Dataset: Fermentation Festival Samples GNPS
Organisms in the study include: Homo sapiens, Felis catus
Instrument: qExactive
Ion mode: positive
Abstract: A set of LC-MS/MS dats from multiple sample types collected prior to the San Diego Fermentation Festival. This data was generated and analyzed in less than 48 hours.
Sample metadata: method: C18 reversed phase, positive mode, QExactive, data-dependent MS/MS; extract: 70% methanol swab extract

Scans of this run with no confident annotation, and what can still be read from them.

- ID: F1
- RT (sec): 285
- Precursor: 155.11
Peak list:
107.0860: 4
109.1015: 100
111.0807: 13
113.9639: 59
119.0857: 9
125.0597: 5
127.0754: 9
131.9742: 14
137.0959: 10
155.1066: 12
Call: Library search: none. Formula: undetermined.

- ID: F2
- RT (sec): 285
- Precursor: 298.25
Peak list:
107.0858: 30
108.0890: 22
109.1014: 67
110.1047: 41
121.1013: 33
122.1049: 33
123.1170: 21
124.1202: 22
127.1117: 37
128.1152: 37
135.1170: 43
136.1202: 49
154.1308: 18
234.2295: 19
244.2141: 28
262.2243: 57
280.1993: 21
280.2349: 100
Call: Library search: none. Formula: undetermined. Small ions: 135.1170 C10H15+, 127.1117 C8H15O+, 123.1170 C9H15+, 109.1014 C8H13+, 107.0858 C8H11+.

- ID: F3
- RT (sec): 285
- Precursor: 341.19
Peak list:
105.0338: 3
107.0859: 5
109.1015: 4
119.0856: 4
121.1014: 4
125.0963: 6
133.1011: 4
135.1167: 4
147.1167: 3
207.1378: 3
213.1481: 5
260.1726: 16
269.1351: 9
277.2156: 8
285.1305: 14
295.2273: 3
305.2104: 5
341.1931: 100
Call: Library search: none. Formula: undetermined. Small ions: 147.1167 C11H15+, 135.1167 C10H15+, 133.1011 C10H13+, 125.0963 C8H13O+, 119.0856 C9H11+, 109.1015 C8H13+, 107.0859 C8H11+.

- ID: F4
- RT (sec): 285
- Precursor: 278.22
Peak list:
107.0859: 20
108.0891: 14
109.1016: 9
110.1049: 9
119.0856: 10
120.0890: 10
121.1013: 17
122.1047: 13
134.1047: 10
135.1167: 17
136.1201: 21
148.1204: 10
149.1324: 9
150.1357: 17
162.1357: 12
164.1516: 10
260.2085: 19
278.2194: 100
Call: Tentative composition C18H29O2+. What was isolated is the M+1 isotope of that ion.

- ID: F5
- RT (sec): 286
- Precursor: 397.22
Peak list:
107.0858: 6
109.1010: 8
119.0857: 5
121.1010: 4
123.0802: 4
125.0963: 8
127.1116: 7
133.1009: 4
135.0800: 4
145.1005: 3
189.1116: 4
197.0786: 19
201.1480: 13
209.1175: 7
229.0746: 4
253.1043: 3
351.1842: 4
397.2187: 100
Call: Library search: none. Formula: undetermined. Small ions: 135.0800 C9H11O+, 133.1009 C10H13+, 127.1116 C8H15O+, 125.0963 C8H13O+, 123.0802 C8H11O+, 119.0857 C9H11+, 109.1010 C8H13+, 107.0858 C8H11+.

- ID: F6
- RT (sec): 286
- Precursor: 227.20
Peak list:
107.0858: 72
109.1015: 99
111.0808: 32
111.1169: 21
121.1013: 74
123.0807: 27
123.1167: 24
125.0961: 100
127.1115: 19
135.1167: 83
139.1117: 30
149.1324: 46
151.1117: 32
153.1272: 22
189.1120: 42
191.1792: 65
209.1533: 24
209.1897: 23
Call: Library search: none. Formula: undetermined. Small ions: 153.1272 C10H17O+, 139.1117 C9H15O+, 127.1115 C8H15O+, 125.0961 C8H13O+, 123.1167 C9H15+, 111.1169 C8H15+, 111.0808 C7H11O+, 109.1015 C8H13+.

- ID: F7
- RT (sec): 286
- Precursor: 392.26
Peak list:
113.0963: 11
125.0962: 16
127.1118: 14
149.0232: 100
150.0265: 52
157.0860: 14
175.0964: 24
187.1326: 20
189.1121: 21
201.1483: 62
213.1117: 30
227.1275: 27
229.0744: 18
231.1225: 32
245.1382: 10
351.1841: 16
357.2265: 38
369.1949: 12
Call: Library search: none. Formula: undetermined. Small ions: 157.0860 C8H13O3+, 127.1118 C8H15O+, 125.0962 C8H13O+, 113.0963 C7H13O+.

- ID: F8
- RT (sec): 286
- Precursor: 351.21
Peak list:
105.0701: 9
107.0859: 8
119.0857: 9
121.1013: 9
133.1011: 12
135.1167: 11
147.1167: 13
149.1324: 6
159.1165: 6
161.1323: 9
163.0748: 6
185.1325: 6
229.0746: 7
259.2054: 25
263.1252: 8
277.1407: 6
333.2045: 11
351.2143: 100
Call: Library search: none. Formula: undetermined. Small ions: 161.1323 C12H17+, 159.1165 C12H15+, 149.1324 C11H17+, 147.1167 C11H15+, 135.1167 C10H15+, 133.1011 C10H13+, 119.0857 C9H11+, 107.0859 C8H11+, 105.0701 C8H9+.

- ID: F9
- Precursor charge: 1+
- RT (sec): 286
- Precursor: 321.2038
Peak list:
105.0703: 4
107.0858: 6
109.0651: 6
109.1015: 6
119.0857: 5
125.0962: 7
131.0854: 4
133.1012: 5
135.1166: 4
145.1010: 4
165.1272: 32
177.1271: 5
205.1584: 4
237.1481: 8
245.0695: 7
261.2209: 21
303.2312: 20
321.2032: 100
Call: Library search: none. Formula: undetermined. Small ions: 165.1272 C11H17O+, 135.1166 C10H15+, 125.0962 C8H13O+, 119.0857 C9H11+, 109.1015 C8H13+, 109.0651 C7H9O+, 107.0858 C8H11+, 105.0703 C8H9+.

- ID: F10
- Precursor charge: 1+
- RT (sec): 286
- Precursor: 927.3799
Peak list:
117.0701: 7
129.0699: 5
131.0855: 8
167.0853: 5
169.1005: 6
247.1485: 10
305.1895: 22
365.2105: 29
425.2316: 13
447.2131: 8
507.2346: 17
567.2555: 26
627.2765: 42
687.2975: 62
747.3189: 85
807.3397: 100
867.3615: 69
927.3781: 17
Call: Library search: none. Formula: undetermined. Small ions: 169.1005 C13H13+, 131.0855 C10H11+, 129.0699 C10H9+, 117.0701 C9H9+.

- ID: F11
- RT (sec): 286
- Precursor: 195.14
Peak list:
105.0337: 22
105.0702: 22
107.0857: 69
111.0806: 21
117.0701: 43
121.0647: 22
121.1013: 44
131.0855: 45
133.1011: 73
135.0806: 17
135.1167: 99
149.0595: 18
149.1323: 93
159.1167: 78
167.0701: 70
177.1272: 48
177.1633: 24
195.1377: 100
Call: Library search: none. Formula: undetermined. Small ions: 135.0806 C9H11O+, 111.0806 C7H11O+, 107.0857 C8H11+, 105.0702 C8H9+.

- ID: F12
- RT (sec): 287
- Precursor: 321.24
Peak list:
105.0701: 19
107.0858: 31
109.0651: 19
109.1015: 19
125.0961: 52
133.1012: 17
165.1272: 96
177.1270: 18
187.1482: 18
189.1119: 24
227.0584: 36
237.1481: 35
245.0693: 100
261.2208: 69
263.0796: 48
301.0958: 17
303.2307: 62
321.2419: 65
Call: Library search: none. Formula: undetermined. Small ions: 125.0961 C8H13O+, 109.1015 C8H13+, 109.0651 C7H9O+, 107.0858 C8H11+, 105.0701 C8H9+.

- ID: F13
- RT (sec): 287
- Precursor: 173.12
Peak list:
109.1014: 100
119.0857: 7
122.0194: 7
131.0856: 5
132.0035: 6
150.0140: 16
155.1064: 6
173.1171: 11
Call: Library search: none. Formula: undetermined. Small ions: 131.0856 C10H11+, 119.0857 C9H11+.

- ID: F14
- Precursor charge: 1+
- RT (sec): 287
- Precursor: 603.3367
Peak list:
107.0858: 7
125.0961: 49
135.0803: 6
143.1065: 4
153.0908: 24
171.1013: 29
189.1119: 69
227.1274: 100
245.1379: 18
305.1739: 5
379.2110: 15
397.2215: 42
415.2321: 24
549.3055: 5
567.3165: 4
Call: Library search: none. Formula: undetermined. Small ions: 171.1013 C9H15O3+, 135.0803 C9H11O+, 125.0961 C8H13O+, 107.0858 C8H11+.

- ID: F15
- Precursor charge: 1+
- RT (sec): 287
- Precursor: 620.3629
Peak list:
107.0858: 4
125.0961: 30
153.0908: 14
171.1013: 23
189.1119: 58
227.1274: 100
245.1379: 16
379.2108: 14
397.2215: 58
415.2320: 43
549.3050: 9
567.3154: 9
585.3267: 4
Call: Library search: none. Formula: undetermined. Small ions: 171.1013 C9H15O3+, 125.0961 C8H13O+.

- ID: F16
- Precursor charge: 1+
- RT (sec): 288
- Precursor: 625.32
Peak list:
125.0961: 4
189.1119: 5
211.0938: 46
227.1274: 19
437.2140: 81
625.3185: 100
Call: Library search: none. Formula: undetermined.

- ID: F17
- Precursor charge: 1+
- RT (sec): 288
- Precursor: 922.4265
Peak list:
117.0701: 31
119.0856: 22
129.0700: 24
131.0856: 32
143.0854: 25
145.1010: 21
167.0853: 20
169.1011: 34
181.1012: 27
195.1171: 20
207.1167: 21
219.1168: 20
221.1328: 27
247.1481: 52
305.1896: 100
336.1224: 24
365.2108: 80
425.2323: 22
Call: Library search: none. Formula: undetermined. Small ions: 169.1011 C13H13+, 145.1010 C11H13+, 143.0854 C11H11+, 131.0856 C10H11+, 129.0700 C10H9+, 119.0856 C9H11+, 117.0701 C9H9+.

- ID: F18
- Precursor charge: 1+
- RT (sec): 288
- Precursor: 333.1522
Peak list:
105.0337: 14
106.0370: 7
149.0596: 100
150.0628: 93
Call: [M+NH4]+ of C18H18O5; best candidate, uncertain: Diethylene glycol dibenzoate, O=C(OCCOCCOC(=O)c1ccccc1)c1ccccc1. What was isolated is the M+1 isotope of that ion. (p = 0.53)

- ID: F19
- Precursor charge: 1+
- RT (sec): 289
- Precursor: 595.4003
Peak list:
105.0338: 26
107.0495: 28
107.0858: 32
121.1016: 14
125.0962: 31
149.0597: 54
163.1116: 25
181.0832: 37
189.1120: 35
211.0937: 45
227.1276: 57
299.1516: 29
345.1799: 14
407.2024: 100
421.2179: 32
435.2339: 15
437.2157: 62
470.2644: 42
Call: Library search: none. Formula: undetermined. Small ions: 163.1116 C11H15O+, 125.0962 C8H13O+, 107.0858 C8H11+, 107.0495 C7H7O+.

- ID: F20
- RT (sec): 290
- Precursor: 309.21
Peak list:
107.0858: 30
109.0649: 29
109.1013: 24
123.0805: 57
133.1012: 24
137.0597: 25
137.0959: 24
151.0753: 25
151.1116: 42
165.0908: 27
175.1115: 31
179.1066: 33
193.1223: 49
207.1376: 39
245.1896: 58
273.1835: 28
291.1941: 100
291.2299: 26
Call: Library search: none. Formula: undetermined. Small ions: 133.1012 C10H13+, 109.1013 C8H13+, 109.0649 C7H9O+, 107.0858 C8H11+.

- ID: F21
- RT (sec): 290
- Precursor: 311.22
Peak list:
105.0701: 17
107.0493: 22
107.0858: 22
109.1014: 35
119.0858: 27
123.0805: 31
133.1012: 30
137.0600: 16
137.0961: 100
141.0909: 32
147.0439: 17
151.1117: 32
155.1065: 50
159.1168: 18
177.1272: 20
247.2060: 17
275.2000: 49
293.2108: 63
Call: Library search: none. Formula: undetermined. Small ions: 155.1065 C9H15O2+, 151.1117 C10H15O+, 141.0909 C8H13O2+, 137.0961 C9H13O+, 137.0600 C8H9O2+, 133.1012 C10H13+, 123.0805 C8H11O+, 119.0858 C9H11+, 109.1014 C8H13+, 107.0858 C8H11+, 107.0493 C7H7O+, 105.0701 C8H9+.

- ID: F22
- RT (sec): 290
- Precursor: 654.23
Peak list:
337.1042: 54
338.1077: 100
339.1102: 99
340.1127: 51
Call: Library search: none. Formula: undetermined.

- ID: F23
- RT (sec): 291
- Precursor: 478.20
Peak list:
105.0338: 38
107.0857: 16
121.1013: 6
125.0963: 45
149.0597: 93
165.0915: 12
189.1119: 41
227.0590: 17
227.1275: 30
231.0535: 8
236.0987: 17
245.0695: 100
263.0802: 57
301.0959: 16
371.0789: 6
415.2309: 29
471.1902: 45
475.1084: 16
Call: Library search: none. Formula: undetermined. Small ions: 165.0915 C10H13O2+, 125.0963 C8H13O+, 107.0857 C8H11+.

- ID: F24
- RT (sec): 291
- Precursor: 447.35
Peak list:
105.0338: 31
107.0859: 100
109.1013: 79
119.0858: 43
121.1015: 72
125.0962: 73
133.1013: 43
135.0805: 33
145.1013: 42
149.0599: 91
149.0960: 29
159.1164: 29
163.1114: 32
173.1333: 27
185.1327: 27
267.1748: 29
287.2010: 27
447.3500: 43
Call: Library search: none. Formula: undetermined. Small ions: 163.1114 C11H15O+, 159.1164 C12H15+, 149.0960 C10H13O+, 145.1013 C11H13+, 135.0805 C9H11O+, 133.1013 C10H13+, 125.0962 C8H13O+, 119.0858 C9H11+, 109.1013 C8H13+, 107.0859 C8H11+.

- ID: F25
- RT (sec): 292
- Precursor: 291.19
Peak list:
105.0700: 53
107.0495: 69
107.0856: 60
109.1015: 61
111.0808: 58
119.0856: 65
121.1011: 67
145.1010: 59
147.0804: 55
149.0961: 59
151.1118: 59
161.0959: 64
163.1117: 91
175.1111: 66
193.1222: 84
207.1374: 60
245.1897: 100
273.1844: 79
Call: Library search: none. Formula: undetermined. Small ions: 145.1010 C11H13+, 119.0856 C9H11+, 111.0808 C7H11O+, 109.1015 C8H13+, 107.0856 C8H11+, 105.0700 C8H9+.
